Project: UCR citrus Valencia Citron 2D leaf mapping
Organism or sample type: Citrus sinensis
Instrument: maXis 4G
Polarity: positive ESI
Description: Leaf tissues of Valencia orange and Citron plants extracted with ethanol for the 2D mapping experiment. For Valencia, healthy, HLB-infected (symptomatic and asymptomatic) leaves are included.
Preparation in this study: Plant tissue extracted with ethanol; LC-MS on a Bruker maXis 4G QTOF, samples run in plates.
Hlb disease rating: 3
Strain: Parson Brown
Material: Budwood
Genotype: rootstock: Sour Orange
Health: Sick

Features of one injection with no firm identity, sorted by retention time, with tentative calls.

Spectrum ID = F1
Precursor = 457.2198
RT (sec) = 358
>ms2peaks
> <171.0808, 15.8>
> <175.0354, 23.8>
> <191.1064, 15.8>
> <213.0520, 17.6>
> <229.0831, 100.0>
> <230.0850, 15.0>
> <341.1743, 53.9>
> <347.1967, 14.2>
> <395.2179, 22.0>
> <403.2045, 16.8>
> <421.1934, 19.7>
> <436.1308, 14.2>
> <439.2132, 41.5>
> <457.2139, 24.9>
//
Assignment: Mass differences fit 2 H2O to 421.1934.

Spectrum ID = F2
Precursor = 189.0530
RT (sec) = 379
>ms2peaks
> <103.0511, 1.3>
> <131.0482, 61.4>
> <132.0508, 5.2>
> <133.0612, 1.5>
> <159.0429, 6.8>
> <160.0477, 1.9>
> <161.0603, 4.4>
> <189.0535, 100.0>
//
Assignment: Likely formula C11H8O3 ([M+H]+, ion C11H9O3+). A better scan would help confirm this.
Peaks: 131.0482 C9H7O+ loss of C2H2O2; 159.0429 C10H7O2+ loss of CH2O; 189.0535 precursor

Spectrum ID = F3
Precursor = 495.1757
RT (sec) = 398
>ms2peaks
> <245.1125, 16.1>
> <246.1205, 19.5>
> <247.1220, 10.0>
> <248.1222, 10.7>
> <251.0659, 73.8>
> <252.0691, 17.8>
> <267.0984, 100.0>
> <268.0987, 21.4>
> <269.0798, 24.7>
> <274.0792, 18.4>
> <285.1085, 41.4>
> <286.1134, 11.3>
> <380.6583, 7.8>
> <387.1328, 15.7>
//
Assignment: Tentative formulas, best first: C26H27N2O8+ (97% of fragment height).
